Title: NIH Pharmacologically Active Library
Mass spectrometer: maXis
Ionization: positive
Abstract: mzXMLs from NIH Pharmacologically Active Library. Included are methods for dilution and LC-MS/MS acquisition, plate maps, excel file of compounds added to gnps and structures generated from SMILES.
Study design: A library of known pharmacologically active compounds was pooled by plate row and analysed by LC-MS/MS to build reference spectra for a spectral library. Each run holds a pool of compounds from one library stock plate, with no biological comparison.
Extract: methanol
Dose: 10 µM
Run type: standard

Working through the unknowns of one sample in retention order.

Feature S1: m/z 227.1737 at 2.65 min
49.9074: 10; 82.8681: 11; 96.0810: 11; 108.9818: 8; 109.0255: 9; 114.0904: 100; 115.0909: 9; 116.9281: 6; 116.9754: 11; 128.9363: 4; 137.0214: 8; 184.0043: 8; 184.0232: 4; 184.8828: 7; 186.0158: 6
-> Tentative composition C12H23N2O2+. A better scan would help confirm this. Estimated probability 0.68.

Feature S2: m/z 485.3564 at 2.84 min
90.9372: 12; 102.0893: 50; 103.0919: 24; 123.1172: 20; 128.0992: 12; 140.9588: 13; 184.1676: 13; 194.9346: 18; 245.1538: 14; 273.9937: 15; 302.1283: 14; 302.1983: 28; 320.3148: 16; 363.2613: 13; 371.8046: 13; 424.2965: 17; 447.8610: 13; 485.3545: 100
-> Tentative composition C26H49N2O6+. A better scan would help confirm this.

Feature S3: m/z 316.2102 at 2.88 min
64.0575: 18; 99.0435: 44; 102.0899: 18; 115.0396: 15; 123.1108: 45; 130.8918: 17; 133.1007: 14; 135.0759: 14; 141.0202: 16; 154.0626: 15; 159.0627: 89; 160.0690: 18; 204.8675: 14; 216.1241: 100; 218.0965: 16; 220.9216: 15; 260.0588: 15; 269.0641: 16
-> Tentative composition C16H30NO5+. A better scan would help confirm this. Some main peaks are unassigned, so the spectrum may be mixed.

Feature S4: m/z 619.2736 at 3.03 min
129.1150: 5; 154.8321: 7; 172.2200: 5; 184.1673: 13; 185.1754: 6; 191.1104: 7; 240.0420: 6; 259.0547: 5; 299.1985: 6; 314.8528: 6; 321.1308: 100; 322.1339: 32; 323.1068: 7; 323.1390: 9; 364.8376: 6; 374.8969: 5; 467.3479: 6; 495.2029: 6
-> Tentative composition C30H44NaO12+. Estimated probability 0.57.

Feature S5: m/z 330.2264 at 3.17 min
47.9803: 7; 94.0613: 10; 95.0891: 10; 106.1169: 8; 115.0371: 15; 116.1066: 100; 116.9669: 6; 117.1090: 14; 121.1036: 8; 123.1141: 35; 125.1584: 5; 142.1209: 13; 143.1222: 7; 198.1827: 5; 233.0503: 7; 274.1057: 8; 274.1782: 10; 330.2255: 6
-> Likely formula C17H31NO5 ([M+H]+, ion C17H32NO5+). Class: Fatty Acyls. A better scan would help confirm this. Estimated probability 0.85.
Structure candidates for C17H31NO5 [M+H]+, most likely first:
  COCCN1C(C)(C)CC(OC(=O)CCCC(=O)O)CC1(C)C (in silico), p=7%
  COCCN1C(C)(C)CC(OC(=O)CCC(=O)OC)CC1(C)C (in silico), p=5%
  not listed, p=88%

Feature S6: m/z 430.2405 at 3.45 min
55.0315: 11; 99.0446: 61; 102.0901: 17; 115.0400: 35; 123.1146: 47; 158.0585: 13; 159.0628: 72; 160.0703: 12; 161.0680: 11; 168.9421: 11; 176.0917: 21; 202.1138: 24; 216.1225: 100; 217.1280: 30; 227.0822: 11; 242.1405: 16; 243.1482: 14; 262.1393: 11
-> [M+H]+ of C21H35NO8, probably COC(=O)CCC(=O)OCCN1C(C)(C)CC(OC(=O)CCC(=O)OC)CC1(C)C. Estimated probability 0.74.
Structure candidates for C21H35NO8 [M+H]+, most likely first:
  COC(=O)CCC(=O)OCCN1C(C)(C)CC(OC(=O)CCC(=O)OC)CC1(C)C, p=74%
  not listed, p=26%

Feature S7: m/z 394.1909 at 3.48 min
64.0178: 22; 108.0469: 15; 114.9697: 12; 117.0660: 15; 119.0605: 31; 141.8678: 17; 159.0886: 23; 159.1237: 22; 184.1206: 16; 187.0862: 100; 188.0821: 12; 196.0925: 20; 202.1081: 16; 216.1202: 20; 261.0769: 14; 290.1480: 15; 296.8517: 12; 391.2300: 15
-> [M+H]+ of C23H24FN3O2, probably Pirenperone, Cc1nc2ccccn2c(=O)c1CCN1CCC(C(=O)c2ccc(F)cc2)CC1. Estimated probability 0.84.
Structure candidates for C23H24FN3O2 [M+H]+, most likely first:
  Pirenperone, Cc1nc2ccccn2c(=O)c1CCN1CCC(C(=O)c2ccc(F)cc2)CC1, p=84%
  not listed, p=16%

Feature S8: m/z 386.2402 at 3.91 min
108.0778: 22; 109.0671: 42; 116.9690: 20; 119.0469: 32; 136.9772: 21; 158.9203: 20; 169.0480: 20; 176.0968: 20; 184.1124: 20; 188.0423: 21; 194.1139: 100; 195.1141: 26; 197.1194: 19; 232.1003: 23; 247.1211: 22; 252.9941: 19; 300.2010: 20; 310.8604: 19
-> Tentative composition C22H32N3O3+. Some main peaks are unassigned, so the spectrum may be mixed.

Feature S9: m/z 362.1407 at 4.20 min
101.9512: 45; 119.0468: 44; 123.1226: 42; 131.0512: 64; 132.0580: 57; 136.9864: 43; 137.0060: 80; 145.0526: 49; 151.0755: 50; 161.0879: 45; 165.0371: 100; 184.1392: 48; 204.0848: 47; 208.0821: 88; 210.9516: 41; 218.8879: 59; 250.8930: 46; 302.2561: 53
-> Assigned ions: 165.0371 C9H9OS+, 137.0060 C7H5OS+. [M+H]+ of C19H23NO4S, probably Benoxathian, COc1cccc(OC)c1OCCNCC1CSc2ccccc2O1. Some main peaks are unassigned, so the spectrum may be mixed.

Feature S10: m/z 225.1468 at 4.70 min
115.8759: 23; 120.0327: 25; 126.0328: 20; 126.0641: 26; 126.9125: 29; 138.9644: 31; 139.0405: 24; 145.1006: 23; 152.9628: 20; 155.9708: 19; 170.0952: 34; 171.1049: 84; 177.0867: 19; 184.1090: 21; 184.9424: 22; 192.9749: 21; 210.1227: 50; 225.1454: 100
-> Tentative composition C13H21O3+. A better scan would help confirm this. Some main peaks are unassigned, so the spectrum may be mixed.

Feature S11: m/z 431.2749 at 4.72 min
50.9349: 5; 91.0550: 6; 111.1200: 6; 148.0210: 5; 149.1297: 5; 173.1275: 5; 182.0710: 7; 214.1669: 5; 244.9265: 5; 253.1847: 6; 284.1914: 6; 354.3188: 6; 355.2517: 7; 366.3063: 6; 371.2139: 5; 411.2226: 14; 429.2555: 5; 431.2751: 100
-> Tentative composition C24H40NaO5+. This ion alone may not settle the call.

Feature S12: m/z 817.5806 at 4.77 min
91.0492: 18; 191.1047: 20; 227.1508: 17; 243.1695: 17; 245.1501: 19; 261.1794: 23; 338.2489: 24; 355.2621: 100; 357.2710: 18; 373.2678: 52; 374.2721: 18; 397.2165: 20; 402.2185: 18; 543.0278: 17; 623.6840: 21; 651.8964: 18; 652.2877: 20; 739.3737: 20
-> Composition C48H81O10+; not identified further. A better scan would help confirm this. Some main peaks are unassigned, so the spectrum may be mixed.

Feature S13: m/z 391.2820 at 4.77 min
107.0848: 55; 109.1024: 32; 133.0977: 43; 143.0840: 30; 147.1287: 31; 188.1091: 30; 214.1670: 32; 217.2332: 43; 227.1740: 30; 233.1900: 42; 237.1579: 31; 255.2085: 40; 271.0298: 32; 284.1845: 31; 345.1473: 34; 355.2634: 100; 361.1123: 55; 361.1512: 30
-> Composition C24H39O4+; not identified further. A better scan would help confirm this. Some main peaks are unassigned, so the spectrum may be mixed.

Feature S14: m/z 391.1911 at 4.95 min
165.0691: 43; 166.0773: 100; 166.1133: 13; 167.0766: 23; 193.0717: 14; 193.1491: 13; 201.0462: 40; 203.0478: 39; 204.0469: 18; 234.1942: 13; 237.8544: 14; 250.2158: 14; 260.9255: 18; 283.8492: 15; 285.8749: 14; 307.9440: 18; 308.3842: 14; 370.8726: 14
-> [M+H]+ of C25H27ClN2; best candidate, uncertain: Meclizine, Cc1cccc(CN2CCN(C(c3ccccc3)c3ccc(Cl)cc3)CC2)c1. Some main peaks are unassigned, so the spectrum may be mixed.

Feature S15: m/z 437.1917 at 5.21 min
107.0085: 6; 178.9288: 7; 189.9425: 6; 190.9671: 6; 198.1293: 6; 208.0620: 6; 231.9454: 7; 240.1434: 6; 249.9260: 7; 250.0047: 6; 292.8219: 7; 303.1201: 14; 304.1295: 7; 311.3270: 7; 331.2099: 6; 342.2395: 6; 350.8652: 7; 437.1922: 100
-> Tentative composition C24H30NaO6+. This ion alone may not settle the call.
